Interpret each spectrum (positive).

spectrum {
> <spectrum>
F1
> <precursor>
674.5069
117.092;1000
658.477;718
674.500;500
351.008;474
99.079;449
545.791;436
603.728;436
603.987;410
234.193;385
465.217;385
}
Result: Ion formula probably C33H72NO12+. This scan alone may not settle the call. Some main peaks are unassigned, so the spectrum may be mixed. It comes off at 5.1 min.

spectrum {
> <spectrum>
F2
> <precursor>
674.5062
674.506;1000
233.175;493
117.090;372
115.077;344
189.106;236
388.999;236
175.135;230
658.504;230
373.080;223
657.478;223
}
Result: Ion formula probably C33H72NO12+. This scan alone may not settle the call. It comes off at 5.1 min.

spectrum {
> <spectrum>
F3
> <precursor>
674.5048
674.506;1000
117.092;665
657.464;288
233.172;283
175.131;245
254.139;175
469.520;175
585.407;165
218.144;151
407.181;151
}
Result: Ion formula probably C33H72NO12+. This scan alone may not settle the call. It comes off at 5.1 min.

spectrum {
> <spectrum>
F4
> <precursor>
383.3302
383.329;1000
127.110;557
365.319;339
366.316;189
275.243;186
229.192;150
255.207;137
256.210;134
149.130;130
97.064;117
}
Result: Fragments: 365.319 C27H41+, 97.064 C6H9O+. Ion formula probably C27H43O+. Some main peaks are unassigned, so the spectrum may be mixed. It comes off at 5.3 min.

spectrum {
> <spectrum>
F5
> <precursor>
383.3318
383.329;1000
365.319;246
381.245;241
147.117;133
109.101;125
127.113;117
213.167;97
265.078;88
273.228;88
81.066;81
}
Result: Fragments: 365.319 C27H41+, 147.117 C11H15+, 109.101 C8H13+. Composition C27H43O+; not identified further. It comes off at 5.3 min.

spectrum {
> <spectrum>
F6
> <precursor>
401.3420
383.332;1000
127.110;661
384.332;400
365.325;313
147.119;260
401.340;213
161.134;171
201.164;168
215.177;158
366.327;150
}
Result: Composition C27H45O2+; not identified further. This scan alone may not settle the call. It comes off at 5.3 min.

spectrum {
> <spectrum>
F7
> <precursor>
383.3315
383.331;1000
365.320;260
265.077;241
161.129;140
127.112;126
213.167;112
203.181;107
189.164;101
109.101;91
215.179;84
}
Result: Main product ions: 365.320 C27H41+, 127.112 C8H15O+. Composition C27H43O+; not identified further. It comes off at 5.3 min.

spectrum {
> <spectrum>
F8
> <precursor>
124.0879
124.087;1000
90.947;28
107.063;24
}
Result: Ion formula probably C6H10N3+. This scan alone may not settle the call. It comes off at 5.3 min.

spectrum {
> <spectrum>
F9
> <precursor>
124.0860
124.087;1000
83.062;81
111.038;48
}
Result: Ion formula probably C6H10N3+. This scan alone may not settle the call. It comes off at 5.3 min.

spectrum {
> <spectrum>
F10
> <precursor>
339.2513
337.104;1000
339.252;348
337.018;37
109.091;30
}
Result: Ion formula probably C18H36NaO4+. This scan alone may not settle the call. Some main peaks are unassigned, so the spectrum may be mixed. It comes off at 5.3 min.

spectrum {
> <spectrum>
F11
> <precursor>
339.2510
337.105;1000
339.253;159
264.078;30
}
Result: Ion formula probably C18H36NaO4+. This scan alone may not settle the call. Some main peaks are unassigned, so the spectrum may be mixed. It comes off at 5.4 min.

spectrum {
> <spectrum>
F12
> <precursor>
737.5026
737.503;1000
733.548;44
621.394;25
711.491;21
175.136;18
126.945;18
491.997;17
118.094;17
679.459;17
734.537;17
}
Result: Ion formula probably C36H74NaO13+. Another ion of the same compound would help confirm this. It comes off at 5.4 min.

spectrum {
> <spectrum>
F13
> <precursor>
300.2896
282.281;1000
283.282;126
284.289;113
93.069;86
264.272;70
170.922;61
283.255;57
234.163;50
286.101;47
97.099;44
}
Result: Main product ions: 282.281 C18H36NO+, 93.069 C7H9+. C18H38NO2+; most likely C18H37NO2 as [M+H]+. No structure assigned. Confidence 0.82. It comes off at 5.4 min.

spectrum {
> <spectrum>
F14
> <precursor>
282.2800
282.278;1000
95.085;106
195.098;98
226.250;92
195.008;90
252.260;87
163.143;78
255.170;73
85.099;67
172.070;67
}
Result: Ion formula probably C18H36NO+. It comes off at 5.4 min.

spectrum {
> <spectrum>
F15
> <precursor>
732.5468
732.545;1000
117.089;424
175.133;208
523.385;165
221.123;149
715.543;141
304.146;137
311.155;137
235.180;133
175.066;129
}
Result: Ion formula probably C36H78NO13+. This scan alone may not settle the call. It comes off at 5.4 min.

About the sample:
Organism or sample type: Homo sapiens
Acquired on: impact
This injection: material: feces; method: C18 reverse phase, ESI positive, Maxis Impact HD; time: day 12; extract: ethanol-water (9:1); clinical group: healthy
Title: Malawi Legume Study
Keywords: Stool, metabolomics
